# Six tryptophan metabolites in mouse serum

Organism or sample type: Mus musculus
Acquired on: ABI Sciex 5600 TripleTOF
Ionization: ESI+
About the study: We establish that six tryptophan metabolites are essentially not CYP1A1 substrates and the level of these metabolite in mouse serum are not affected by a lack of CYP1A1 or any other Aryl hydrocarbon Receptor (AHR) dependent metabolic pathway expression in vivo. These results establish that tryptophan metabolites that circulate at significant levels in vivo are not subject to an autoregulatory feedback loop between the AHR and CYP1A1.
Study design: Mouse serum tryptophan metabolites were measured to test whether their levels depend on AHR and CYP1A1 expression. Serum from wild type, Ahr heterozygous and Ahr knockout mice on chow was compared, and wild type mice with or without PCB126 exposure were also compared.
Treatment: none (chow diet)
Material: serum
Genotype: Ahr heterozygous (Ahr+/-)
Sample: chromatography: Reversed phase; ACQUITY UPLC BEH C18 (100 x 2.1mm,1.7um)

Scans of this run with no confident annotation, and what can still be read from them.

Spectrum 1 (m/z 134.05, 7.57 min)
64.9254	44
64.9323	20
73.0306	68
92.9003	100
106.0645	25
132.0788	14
Likely inorganic or metal-containing ion. This scan alone may not settle the call.

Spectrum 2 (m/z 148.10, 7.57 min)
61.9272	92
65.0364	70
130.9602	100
Likely inorganic or metal-containing ion. This scan alone may not settle the call.

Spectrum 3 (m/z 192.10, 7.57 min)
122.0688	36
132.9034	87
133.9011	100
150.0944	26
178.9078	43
Likely inorganic or metal-containing ion. This scan alone may not settle the call.

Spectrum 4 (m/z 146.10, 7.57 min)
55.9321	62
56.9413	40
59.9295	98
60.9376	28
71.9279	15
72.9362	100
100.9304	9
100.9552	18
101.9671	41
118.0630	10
Likely inorganic or metal-containing ion.

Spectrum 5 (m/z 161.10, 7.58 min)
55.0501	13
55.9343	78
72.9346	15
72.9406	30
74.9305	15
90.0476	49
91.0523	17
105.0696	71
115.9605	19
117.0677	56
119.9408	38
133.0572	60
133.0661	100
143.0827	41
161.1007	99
Likely inorganic or metal-containing ion. This scan alone may not settle the call.

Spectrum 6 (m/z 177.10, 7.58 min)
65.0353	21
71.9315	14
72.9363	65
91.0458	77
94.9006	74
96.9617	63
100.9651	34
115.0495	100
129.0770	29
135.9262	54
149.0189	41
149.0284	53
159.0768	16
Likely inorganic or metal-containing ion. This scan alone may not settle the call.

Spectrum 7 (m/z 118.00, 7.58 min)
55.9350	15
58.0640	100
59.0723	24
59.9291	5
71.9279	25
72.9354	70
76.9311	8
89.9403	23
Likely inorganic or metal-containing ion.

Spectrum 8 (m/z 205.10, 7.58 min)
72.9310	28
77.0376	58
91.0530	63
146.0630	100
Likely inorganic or metal-containing ion. This scan alone may not settle the call.
